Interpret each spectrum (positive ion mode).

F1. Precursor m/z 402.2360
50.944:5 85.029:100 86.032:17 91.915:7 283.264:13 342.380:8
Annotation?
Ion formula probably C20H33N3NaO4+. RT 402 s.
Assigned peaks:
m/z 85.029 C4H5O2+
Candidates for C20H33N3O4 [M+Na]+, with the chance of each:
Celiprolol, CCN(CC)C(=O)Nc1ccc(OCC(O)CNC(C)(C)C)c(C(C)=O)c1 (0.49)
other (0.51)

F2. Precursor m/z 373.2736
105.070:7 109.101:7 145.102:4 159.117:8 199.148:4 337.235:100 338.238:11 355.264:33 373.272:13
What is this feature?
Ion formula probably C24H37O3+. Some main peaks are unassigned, so the spectrum may be mixed. RT 318 s.

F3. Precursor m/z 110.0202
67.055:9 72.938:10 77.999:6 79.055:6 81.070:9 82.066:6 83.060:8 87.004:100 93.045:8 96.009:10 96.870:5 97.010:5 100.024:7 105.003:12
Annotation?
Probably not a sample metabolite as such: magnesium adduct ion, MgC2H4N3O+. RT 45 s.

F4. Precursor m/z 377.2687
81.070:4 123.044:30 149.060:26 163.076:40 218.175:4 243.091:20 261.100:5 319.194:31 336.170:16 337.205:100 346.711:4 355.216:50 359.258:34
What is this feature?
Precursor loses H2O to 359.258. Small ions: 123.044 C7H7O2+. Formula: undetermined. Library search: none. RT 393 s.

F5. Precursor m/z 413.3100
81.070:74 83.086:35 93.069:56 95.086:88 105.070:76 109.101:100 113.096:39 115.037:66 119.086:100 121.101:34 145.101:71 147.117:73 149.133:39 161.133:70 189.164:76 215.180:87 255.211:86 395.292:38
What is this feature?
Small ions: 161.133 C12H17+, 149.133 C11H17+, 147.117 C11H15+, 145.101 C11H13+, 121.101 C9H13+, 119.086 C9H11+, 113.096 C7H13O+, 109.101 C8H13+, 105.070 C8H9+, 95.086 C7H11+, 93.069 C7H9+, 83.086 C6H11+, 81.070 C6H9+. Formula: undetermined. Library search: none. RT 358 s.

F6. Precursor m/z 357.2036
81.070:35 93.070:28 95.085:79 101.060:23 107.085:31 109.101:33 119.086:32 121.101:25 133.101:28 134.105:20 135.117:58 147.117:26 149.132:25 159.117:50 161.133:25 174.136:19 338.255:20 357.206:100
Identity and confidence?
Ion C20H30NaO4+, likely [M+Na]+ of C20H30O4; structure open. RT 287 s.
Assigned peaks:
m/z 81.070 C6H9+
m/z 93.070 C7H9+
m/z 95.085 C7H11+
m/z 101.060 C5H9O2+
m/z 107.085 C8H11+
m/z 109.101 C8H13+
m/z 119.086 C9H11+
m/z 121.101 C9H13+
m/z 133.101 C10H13+
m/z 135.117 C10H15+
m/z 147.117 C11H15+
m/z 149.132 C11H17+
m/z 159.117 C12H15+
m/z 161.133 C12H17+
m/z 357.206 C20H30NaO4+ (precursor)

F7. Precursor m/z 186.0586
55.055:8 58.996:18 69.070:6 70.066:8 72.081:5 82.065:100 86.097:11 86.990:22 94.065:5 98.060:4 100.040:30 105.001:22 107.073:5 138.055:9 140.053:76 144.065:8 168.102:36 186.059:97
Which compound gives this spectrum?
Ion formula probably C8H12NO2S+. Likely class: Carboxylic acids and derivatives. RT 42 s.
Assigned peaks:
m/z 55.055 C4H7+
m/z 58.996 C2H3S+
m/z 69.070 C5H9+
m/z 70.066 C4H8N+
m/z 72.081 C4H10N+
m/z 82.065 C5H8N+
m/z 86.097 C5H12N+ (C3O2S lost)
m/z 86.990 C3H3OS+ (C5H9NO lost)
m/z 94.065 C6H8N+ (C2H4O2S lost)
m/z 98.060 C5H8NO+ (C3H4OS lost)
m/z 100.040 C4H6NO2+ (C4H6S lost)
m/z 105.001 C3H5O2S+ (C5H7N lost)
m/z 138.055 C7H8NO2+ (CH4S lost)
m/z 140.053 C7H10NS+ (CH2O2 lost)
m/z 186.059 C8H12NO2S+ (precursor)

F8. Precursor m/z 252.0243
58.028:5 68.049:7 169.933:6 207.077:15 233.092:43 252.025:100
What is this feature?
Small ions: 58.028 C2H4NO+. Formula: undetermined. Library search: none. RT 98 s.

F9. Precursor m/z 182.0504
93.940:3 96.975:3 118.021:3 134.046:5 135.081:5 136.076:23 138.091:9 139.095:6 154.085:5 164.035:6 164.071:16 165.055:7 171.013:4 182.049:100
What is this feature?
Small ions: 136.076 C8H10NO+, 135.081 C9H11O+. Commonly read as 136.076 (tyrosine immonium), though other structures fit. Formula: undetermined. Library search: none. RT 45 s.

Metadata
Organism: Mus musculus
Acquired on: Q Exactive
Preparation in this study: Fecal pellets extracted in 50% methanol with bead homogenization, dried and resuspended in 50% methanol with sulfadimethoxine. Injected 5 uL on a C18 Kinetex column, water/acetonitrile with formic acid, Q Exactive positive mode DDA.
Sample: strain: C57BL/6N; method: C18 reverse phase, positive mode, Q Exactive; treatment: vehicle (borate-buffered saline); setting: chronic disruption of rhythms; social defeat: SD; latitude and longitude as deposited: 40.10 N, 107.25 W; time: day -1; material: feces
Title: ONR Primary - Stool
Repository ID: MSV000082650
